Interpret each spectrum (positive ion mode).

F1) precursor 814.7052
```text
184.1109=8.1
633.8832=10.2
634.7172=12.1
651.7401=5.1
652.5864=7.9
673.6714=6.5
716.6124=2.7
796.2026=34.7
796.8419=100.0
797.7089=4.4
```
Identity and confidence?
The ion is C48H94NO8+. What was isolated is the M+2 isotope of that ion. Eluted at 1487 s.

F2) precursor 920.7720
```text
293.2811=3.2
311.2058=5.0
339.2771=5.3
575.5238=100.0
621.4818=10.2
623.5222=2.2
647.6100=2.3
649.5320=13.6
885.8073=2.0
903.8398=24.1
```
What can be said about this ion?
Best ion formula, uncertain: C59H102NO6+. Eluted at 1629 s.

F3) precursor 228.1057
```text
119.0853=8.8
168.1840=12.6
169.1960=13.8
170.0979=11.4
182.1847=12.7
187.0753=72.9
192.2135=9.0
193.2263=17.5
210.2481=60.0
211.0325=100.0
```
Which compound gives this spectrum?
By mass alone: 119.0853 C9H11+. Formula: undetermined. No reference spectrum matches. Eluted at 1723 s.

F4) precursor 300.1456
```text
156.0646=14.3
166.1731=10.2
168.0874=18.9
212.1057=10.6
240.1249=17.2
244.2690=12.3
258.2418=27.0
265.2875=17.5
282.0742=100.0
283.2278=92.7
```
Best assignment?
Precursor loses C2H4O2 to 240.1249. Formula: undetermined. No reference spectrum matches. Eluted at 1747 s.

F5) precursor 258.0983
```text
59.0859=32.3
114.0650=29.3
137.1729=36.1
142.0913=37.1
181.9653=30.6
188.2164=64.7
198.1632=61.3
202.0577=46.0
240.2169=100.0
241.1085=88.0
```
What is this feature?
By mass alone: 59.0859 C4H11+. Formula: undetermined. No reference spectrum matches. Eluted at 1785 s.

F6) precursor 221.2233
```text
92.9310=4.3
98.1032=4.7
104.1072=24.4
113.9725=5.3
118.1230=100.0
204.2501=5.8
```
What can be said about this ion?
By mass alone: 118.1230 C6H16NO+, 104.1072 C5H14NO+. Often a marker: 104.1072 (choline); isomers are possible. Formula: undetermined. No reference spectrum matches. Eluted at 1790 s.

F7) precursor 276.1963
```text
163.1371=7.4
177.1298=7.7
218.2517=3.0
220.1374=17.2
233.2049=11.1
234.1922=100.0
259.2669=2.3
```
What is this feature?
Best ion formula, uncertain: C17H26NO2+. A better scan would help confirm this. Much of the strong signal is not assigned to this ion. Eluted at 1990 s.

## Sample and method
Species: Homo sapiens
Instrument: LTQ Orbitrap Velos
Study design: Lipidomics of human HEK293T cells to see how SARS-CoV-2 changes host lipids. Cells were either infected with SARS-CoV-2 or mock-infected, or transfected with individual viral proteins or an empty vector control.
Run details: treatment: mock infection; material: cells; strain: HEK293T-ACE2
Study: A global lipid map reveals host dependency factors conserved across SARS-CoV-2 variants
